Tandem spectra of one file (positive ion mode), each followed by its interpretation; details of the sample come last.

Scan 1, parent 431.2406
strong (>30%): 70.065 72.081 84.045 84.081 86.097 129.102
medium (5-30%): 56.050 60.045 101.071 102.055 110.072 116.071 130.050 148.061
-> By mass alone: 130.050 C5H8NO3+, 129.102 C6H13N2O+, 116.071 C5H10NO2+, 110.072 C5H8N3+, 102.055 C4H8NO2+, 101.071 C4H9N2O+, 86.097 C5H12N+, 84.081 C5H10N+, 84.045 C4H6NO+, 72.081 C4H10N+, 70.065 C4H8N+, 60.045 C2H6NO+, 56.050 C3H6N+. Possible markers: 110.072 (histidine immonium), 86.097 (leucine or isoleucine immonium), 84.081 (lysine or pipecolate immonium). Ranked ion formulas (unconfirmed): C21H31N6O4+ (97% of fragment height). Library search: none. It comes off at 2.1 min.

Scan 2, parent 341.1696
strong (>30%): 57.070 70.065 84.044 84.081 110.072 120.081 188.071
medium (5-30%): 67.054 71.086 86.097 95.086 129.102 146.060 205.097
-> By mass alone: 129.102 C6H13N2O+, 120.081 C8H10N+, 110.072 C5H8N3+, 95.086 C7H11+, 86.097 C5H12N+, 84.081 C5H10N+, 84.044 C4H6NO+, 71.086 C5H11+, 70.065 C4H8N+, 67.054 C5H7+, 57.070 C4H9+. Possible markers: 120.081 (phenylalanine immonium), 110.072 (histidine immonium), 86.097 (leucine or isoleucine immonium). No confident formula. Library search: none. It comes off at 1.0 min.

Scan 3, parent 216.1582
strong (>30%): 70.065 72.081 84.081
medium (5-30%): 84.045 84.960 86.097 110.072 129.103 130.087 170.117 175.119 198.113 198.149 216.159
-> C11H22NO3+; most likely C11H21NO3 as [M+H]+. No structure assigned. Estimated probability 0.82. It comes off at 0.9 min.
Peak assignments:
  216.159: C11H22NO3+ precursor
  198.149: C11H20NO2+
  170.117: C9H16NO2+
  130.087: C6H12NO2+
  86.097: C5H12N+
  84.081: C5H10N+
  84.045: C4H6NO+
  72.081: C4H10N+
  70.065: C4H8N+

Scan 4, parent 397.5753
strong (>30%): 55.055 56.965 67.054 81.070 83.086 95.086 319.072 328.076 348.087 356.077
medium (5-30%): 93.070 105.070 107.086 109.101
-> By mass alone: 109.101 C8H13+, 107.086 C8H11+, 105.070 C8H9+, 95.086 C7H11+, 93.070 C7H9+, 83.086 C6H11+, 81.070 C6H9+, 67.054 C5H7+, 55.055 C4H7+. No confident formula. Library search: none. It comes off at 6.0 min.

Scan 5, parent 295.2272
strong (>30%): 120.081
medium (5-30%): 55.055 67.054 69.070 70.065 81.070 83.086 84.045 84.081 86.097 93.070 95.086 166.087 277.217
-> Precursor loses H2O to 277.217. By mass alone: 95.086 C7H11+, 93.070 C7H9+, 86.097 C5H12N+, 84.081 C5H10N+, 84.045 C4H6NO+, 83.086 C6H11+, 81.070 C6H9+, 70.065 C4H8N+, 69.070 C5H9+, 67.054 C5H7+, 55.055 C4H7+. Possible markers: 86.097 (leucine or isoleucine immonium), 84.081 (lysine or pipecolate immonium), 84.045 (glutamate or glutamine fragment). No confident formula. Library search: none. It comes off at 1.1 min.

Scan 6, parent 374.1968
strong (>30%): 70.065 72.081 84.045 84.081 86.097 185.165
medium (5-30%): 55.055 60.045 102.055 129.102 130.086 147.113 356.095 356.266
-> By mass alone: 147.113 C6H15N2O2+, 130.086 C6H12NO2+, 129.102 C6H13N2O+, 102.055 C4H8NO2+, 86.097 C5H12N+, 84.081 C5H10N+, 84.045 C4H6NO+, 72.081 C4H10N+, 70.065 C4H8N+, 60.045 C2H6NO+, 55.055 C4H7+. Possible markers: 86.097 (leucine or isoleucine immonium), 84.081 (lysine or pipecolate immonium), 84.045 (glutamate or glutamine fragment). No confident formula. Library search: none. It comes off at 1.4 min.

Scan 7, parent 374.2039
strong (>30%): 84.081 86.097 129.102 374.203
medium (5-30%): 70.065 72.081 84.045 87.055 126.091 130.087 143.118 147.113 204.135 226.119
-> C15H28N5O6+; most likely C15H27N5O6 as [M+H]+. No structure assigned. Estimated probability 0.84. It comes off at 0.4 min.
Peak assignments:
  374.203: C15H28N5O6+ precursor
  226.119: C10H16N3O3+
  204.135: C8H18N3O3+
  147.113: C6H15N2O2+
  143.118: C7H15N2O+
  130.087: C6H12NO2+
  129.102: C6H13N2O+
  126.091: C7H12NO+
  87.055: C3H7N2O+
  86.097: C5H12N+
  84.081: C5H10N+
  84.045: C4H6NO+
  72.081: C4H10N+
  70.065: C4H8N+

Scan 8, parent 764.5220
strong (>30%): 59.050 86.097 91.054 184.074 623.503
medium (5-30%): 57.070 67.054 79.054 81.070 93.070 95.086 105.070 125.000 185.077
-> Ion formula probably C43H75NO8P+. Likely class: Glycerophospholipids. Estimated probability 0.76. It comes off at 3.7 min.
Peak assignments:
  623.503: C41H67O4+
  184.074: C5H15NO4P+
  125.000: C2H6O4P+
  105.070: C8H9+
  95.086: C7H11+
  93.070: C7H9+
  91.054: C7H7+
  86.097: C5H12N+
  81.070: C6H9+
  79.054: C6H7+
  67.054: C5H7+
  59.050: C3H7O+
  57.070: C4H9+

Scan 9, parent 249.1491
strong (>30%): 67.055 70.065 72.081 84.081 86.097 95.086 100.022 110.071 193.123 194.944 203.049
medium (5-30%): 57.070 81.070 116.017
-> By mass alone: 95.086 C7H11+, 86.097 C5H12N+, 84.081 C5H10N+, 81.070 C6H9+, 72.081 C4H10N+, 70.065 C4H8N+, 67.055 C5H7+, 57.070 C4H9+. Possible markers: 86.097 (leucine or isoleucine immonium), 84.081 (lysine or pipecolate immonium), 70.065 (proline immonium). No confident formula. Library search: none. It comes off at 2.0 min.

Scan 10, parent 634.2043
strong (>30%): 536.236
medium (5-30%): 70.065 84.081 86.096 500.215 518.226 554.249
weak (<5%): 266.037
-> By mass alone: 86.096 C5H12N+, 84.081 C5H10N+, 70.065 C4H8N+. No confident formula. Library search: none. It comes off at 6.0 min.

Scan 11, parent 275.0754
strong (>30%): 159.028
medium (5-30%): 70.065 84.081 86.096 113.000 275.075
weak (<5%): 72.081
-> By mass alone: 84.081 C5H10N+, 70.065 C4H8N+. No confident formula. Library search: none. It comes off at 0.6 min.

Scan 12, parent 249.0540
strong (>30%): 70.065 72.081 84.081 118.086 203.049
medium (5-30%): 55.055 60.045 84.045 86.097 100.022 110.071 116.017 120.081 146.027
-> C8H13N2O5S+; most likely C8H12N2O5S as [M+H]+. No structure assigned. Likely class: Carboxylic acids and derivatives. Estimated probability 0.87. It comes off at 0.7 min.
Ranked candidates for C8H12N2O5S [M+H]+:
  CC1(C(=O)O)NC(C(=O)NCC(=O)O)CS1 (in silico) 8%
  O=C(O)CNC(=O)C1CSCC(C(=O)O)N1 (in silico) 6%
  not listed 86%
Peak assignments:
  203.049: C7H11N2O3S+
  146.027: C5H8NO2S+
  120.081: C8H10N+
  118.086: C5H12NO2+
  116.017: C4H6NOS+
  100.022: C4H6NS+
  86.097: C5H12N+
  84.081: C5H10N+
  84.045: C4H6NO+
  72.081: C4H10N+
  70.065: C4H8N+
  60.045: C2H6NO+
  55.055: C4H7+

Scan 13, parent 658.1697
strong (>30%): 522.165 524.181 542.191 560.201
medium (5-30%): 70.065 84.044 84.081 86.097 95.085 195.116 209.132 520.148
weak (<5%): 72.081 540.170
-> By mass alone: 95.085 C7H11+, 86.097 C5H12N+, 84.081 C5H10N+, 84.044 C4H6NO+, 70.065 C4H8N+. No confident formula. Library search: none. It comes off at 5.9 min.

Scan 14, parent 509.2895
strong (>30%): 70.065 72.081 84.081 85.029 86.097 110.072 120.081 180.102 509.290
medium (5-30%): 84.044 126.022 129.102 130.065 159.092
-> C23H45N2O8S+; most likely C23H44N2O8S as [M+H]+. No structure assigned. Likely class: Fatty Acyls. This scan alone may not settle the call. Estimated probability 0.90. It comes off at 2.5 min.
Ranked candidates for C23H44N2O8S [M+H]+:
  C[N+](C)(C)CC(CC(=O)[O-])OC(=O)CCCCCCCCCCCCC(=O)NCCS(=O)(=O)O (in silico) 18%
  not listed 82%
Peak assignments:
  509.290: C23H45N2O8S+ precursor
  180.102: C10H14NO2+
  159.092: C10H11N2+
  130.065: C9H8N+
  129.102: C6H13N2O+
  126.022: C2H8NO3S+
  120.081: C8H10N+
  86.097: C5H12N+
  85.029: C4H5O2+
  84.081: C5H10N+
  84.044: C4H6NO+
  72.081: C4H10N+
  70.065: C4H8N+

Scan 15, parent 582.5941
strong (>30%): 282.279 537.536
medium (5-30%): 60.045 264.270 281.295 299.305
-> [M+NH4]+ of C36H72N2O2; a weak lead is N-[2-(hexadecanoylamino)ethyl]octadecanamide, CCCCCCCCCCCCCCCCCC(=O)NCCNC(=O)CCCCCCCCCCCCCCC or something close to it. Estimated probability 0.63. It comes off at 4.1 min.
Ranked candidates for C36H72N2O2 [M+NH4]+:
  N-[2-(hexadecanoylamino)ethyl]octadecanamide, CCCCCCCCCCCCCCCCCC(=O)NCCNC(=O)CCCCCCCCCCCCCCC 63%
  not listed 37%
Peak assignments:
  537.536: C34H69N2O2+
  299.305: C18H39N2O+
  282.279: C18H36NO+
  281.295: C18H37N2+
  264.270: C18H34N+
  60.045: C2H6NO+

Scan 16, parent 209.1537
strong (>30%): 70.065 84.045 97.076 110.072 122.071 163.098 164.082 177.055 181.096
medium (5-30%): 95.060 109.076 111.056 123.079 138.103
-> By mass alone: 138.103 C7H12N3+. No confident formula. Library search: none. It comes off at 5.0 min.

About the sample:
Species: Mus musculus
MS platform: Q Exactive
Method: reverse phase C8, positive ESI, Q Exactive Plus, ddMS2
Treatment: Trypanosoma cruzi infection
Setting: 5 cm from anus
Time: 12 days post infection
Health: Chagas disease
Material: large intestine tissue
Data set: Mice GIMap Large-Intestine Positive
